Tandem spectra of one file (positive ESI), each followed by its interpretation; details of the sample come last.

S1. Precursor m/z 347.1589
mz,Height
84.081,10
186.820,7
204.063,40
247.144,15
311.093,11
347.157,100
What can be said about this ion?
Ion formula probably C16H24N2NaO5+. Estimated probability 0.53. Observed at 169 s.

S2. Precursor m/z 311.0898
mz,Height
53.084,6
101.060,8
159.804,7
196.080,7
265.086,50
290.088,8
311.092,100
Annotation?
Mass differences fit CH2O2 to 265.086. Composition C18H15O5+; not identified further. A better scan would help confirm this. Estimated probability 0.93. Observed at 171 s.

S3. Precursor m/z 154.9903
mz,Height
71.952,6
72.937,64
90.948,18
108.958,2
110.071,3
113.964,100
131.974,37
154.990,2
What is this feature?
Reads as inorganic or metal-containing ion. Estimated probability 0.80. Observed at 173 s.

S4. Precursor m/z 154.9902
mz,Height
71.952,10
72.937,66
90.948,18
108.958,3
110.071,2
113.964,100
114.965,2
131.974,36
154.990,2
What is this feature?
Reads as inorganic or metal-containing ion. Estimated probability 0.80. Observed at 189 s.

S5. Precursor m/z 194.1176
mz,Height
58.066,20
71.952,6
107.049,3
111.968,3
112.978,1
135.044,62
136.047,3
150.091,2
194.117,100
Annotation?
Mass differences fit C3H9N to 135.044. [M]+ of C11H16NO2; best candidate, uncertain: (4-carboxyphenyl)methyl-trimethylazanium, C[N+](C)(C)Cc1ccc(C(=O)O)cc1. Estimated probability 0.57. Observed at 191 s.
Candidates for C11H16NO2 [M]+, with the chance of each: (4-carboxyphenyl)methyl-trimethylazanium, C[N+](C)(C)Cc1ccc(C(=O)O)cc1: 57%; (3-carboxyphenyl)methyl-trimethylazanium, C[N+](C)(C)Cc1cccc(C(=O)O)c1: 6%; not listed: 37%

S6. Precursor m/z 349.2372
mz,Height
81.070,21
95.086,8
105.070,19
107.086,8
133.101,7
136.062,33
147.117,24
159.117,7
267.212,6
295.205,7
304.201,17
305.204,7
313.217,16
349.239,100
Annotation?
Mass differences fit 2 H2O to 313.217, 3 H2O to 295.205. Low-mass fragments fit 159.117 C12H15+, 147.117 C11H15+, 136.062 C5H6N5+, 133.101 C10H13+, 107.086 C8H11+, 105.070 C8H9+, 95.086 C7H11+, 81.070 C6H9+. Often a marker: 136.062 (protonated adenine); isomers are possible. Observed at 198 s.

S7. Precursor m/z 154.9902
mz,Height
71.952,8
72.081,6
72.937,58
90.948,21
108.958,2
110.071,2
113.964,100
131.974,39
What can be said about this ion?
Reads as inorganic or metal-containing ion. Estimated probability 0.80. Observed at 201 s.

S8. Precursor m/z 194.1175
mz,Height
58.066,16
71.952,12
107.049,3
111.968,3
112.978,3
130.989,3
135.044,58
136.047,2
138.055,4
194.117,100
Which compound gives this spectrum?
Mass differences fit C3H9N to 135.044. Ion C11H16NO2+, likely [M]+ of C11H16NO2; structure open. Estimated probability 0.80. Observed at 213 s.
Candidates for C11H16NO2 [M]+, with the chance of each: (4-carboxyphenyl)methyl-trimethylazanium, C[N+](C)(C)Cc1ccc(C(=O)O)cc1: 48%; (3-carboxyphenyl)methyl-trimethylazanium, C[N+](C)(C)Cc1cccc(C(=O)O)c1: 3%; not listed: 49%

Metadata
Species: Rattus
Mass spectrometer: Q Exactive
Study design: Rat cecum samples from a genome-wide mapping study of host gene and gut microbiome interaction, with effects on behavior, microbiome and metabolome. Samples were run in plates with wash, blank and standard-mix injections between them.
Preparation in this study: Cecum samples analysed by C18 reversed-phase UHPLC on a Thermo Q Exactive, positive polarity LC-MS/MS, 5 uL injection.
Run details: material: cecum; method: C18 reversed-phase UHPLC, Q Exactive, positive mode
Dataset: SEED - Rat Cecum
